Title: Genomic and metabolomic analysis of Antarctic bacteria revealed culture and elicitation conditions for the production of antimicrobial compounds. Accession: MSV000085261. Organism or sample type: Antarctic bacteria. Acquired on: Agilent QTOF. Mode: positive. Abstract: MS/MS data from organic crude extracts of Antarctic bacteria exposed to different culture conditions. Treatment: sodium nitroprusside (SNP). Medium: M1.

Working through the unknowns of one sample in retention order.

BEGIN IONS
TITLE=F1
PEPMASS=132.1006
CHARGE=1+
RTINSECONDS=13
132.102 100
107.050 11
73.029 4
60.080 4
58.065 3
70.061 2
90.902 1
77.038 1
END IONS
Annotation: Ion C6H14NO2+, likely [M+H]+ of C6H13NO2; structure open.

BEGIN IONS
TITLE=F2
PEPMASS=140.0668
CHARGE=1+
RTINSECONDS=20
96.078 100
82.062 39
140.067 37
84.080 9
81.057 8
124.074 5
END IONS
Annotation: Ion C5H11NNaO2+, likely [M+Na]+ of C5H11NO2; structure open. This scan alone may not settle the call.

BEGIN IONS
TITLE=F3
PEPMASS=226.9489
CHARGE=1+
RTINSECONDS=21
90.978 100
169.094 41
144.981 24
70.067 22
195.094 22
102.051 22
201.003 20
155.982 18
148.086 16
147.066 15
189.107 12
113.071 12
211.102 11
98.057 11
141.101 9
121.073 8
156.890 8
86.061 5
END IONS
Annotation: Probably not a sample metabolite as such: salt cluster ion, C3HO4F3Na3+. This scan alone may not settle the call.

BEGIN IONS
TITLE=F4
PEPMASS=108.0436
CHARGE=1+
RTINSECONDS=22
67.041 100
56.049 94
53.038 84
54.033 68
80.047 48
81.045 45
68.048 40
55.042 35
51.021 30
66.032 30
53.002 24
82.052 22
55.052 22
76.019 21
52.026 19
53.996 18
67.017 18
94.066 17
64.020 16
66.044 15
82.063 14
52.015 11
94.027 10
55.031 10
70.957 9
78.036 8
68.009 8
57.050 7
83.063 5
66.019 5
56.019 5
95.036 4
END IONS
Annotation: Ion formula C6H6NO+; adduct and structure open. This scan alone may not settle the call.

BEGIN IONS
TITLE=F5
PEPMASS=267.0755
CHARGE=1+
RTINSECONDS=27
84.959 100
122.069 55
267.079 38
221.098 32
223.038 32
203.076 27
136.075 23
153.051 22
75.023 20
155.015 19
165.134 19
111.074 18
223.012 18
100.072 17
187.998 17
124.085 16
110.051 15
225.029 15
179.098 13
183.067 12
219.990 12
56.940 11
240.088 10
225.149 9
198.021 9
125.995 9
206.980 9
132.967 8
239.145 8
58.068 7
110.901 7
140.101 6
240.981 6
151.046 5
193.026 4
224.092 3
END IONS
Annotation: Best ion formula, uncertain: C10H16N2NaO3S+. This scan alone may not settle the call.
Chance of each structure for C10H16N2O3S [M+Na]+: Cyclo(L-Pro-OMet), C[S+]([O-])CCC1NC(=O)C2CCCN2C1=O: 0.26 | not listed: 0.74

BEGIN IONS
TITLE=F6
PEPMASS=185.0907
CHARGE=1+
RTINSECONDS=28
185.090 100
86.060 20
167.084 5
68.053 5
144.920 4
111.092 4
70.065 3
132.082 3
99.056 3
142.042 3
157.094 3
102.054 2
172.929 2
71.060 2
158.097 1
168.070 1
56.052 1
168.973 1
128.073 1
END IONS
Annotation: Peaks explained: 111.092 C6H11N2+, 86.060 C4H8NO+. Best ion formula, uncertain: C8H13N2O3+.
Chance of each structure for C8H12N2O3 [M+H]+: S,R,R-cyclo(Ala, OHPro), CC1N=C(O)C2CC(O)CN2C1=O: 0.11 | not listed: 0.89

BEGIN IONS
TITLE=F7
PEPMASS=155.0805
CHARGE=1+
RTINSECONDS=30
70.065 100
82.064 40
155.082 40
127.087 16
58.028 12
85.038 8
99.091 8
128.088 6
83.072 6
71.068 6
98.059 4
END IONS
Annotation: Peaks explained: 127.087 C6H11N2O+, 82.064 C5H8N+, 70.065 C4H8N+. [M+H]+ of C7H10N2O2; probably Cyclo-prolylglycine, O=C1NCC(=O)N2CCCC12 or a near isomer. Class: Carboxylic acids and derivatives.
Chance of each structure for C7H10N2O2 [M+H]+: Cyclo-prolylglycine, O=C1NCC(=O)N2CCCC12: 0.88 | not listed: 0.12

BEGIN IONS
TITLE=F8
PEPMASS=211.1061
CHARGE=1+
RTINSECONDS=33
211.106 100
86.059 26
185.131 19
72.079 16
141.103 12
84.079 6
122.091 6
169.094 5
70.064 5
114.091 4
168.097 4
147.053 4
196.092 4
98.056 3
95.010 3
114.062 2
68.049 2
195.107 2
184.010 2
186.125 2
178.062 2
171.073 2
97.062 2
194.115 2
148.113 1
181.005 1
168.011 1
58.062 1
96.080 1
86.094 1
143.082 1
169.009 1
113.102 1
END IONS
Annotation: Ion C10H15N2O3+, likely [M+H]+ of C10H14N2O3; structure open. This scan alone may not settle the call.
Chance of each structure for C10H14N2O3 [M+H]+: Cyclic-Pro-hyp, O=C1C2CC(O)CN2C(=O)C2CCCN12: 0.28 | Pelopurin A, O=C1C2CCCN2C(=O)C2(O)CCCN12: 0.03 | not listed: 0.69

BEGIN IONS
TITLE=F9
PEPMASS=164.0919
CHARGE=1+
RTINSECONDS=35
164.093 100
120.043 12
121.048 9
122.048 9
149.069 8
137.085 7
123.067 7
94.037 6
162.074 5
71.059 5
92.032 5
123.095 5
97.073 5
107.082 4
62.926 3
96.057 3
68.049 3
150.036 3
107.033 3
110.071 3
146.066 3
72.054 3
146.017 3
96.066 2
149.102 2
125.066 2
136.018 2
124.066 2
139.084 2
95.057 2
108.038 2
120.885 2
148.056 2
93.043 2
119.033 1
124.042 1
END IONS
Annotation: Ion formula C7H10N5+; adduct and structure open.

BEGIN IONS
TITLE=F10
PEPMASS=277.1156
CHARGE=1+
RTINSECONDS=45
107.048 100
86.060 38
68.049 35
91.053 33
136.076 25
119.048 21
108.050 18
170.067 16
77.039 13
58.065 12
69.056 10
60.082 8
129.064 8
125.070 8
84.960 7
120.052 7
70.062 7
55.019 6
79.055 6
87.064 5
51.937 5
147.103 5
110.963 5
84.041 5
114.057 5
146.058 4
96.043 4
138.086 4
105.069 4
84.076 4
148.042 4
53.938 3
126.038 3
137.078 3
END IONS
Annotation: [M+H]+ of C14H16N2O4; probably cyclo(3-Hydroxy-Pro-Tyr), O=C1NC(Cc2ccc(O)cc2)C(=O)N2CC(O)CC12 or a near isomer. Class: Carboxylic acids and derivatives.
Chance of each structure for C14H16N2O4 [M+H]+: cyclo(3-Hydroxy-Pro-Tyr), O=C1NC(Cc2ccc(O)cc2)C(=O)N2CC(O)CC12: 0.71 | not listed: 0.29

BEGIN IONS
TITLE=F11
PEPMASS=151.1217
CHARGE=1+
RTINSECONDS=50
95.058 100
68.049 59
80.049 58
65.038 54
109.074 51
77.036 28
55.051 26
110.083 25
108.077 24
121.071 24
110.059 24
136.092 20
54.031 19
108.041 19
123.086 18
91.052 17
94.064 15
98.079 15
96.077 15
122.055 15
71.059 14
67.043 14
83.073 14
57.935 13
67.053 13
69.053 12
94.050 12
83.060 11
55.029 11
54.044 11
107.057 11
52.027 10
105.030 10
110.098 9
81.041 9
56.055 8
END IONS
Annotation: Best ion formula, uncertain: C9H15N2+. Much of the strong signal is not assigned to this ion.

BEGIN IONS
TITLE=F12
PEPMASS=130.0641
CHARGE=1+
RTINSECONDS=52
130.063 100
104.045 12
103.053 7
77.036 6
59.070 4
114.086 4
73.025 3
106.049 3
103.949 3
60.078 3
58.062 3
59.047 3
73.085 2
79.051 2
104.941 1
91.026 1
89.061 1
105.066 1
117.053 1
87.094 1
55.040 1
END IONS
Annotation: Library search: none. Formula: undetermined. Neutral losses: HCN to 103.053. Fragments with one fitting formula: 89.061 C4H9O2+.

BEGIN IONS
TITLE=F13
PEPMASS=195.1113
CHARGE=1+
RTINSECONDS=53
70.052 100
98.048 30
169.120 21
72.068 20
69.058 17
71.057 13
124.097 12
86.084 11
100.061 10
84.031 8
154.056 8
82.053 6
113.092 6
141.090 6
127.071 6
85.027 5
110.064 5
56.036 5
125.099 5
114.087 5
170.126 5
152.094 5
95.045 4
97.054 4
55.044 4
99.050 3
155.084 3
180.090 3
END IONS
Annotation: Best ion formula, uncertain: C10H15N2O2+. This scan alone may not settle the call.
Chance of each structure for C10H14N2O2 [M+H]+: O=C1C2CCCN2C(=O)C2CCCN12: 0.15 | not listed: 0.85

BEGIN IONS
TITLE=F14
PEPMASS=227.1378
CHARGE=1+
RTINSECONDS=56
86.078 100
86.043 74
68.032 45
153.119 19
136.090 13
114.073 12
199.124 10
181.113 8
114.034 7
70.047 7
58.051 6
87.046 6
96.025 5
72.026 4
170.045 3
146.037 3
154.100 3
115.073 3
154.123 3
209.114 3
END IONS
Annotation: Ion formula C11H19N2O3+; adduct and structure open. This scan alone may not settle the call. Much of the strong signal is not assigned to this ion.

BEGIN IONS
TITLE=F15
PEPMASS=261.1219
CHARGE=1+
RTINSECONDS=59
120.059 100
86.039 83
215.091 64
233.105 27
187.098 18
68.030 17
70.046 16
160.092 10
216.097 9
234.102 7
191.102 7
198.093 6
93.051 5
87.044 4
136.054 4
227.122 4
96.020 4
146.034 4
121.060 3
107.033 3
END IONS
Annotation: Ion formula C14H17N2O3+; adduct and structure open. This scan alone may not settle the call.

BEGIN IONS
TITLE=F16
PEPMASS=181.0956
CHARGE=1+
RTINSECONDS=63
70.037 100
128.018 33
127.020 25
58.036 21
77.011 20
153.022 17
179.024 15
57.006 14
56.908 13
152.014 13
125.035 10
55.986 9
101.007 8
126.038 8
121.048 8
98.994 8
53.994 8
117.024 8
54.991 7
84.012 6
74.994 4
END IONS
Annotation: Ion formula C9H13N2O2+; adduct and structure open. This scan alone may not settle the call. Much of the strong signal is not assigned to this ion.
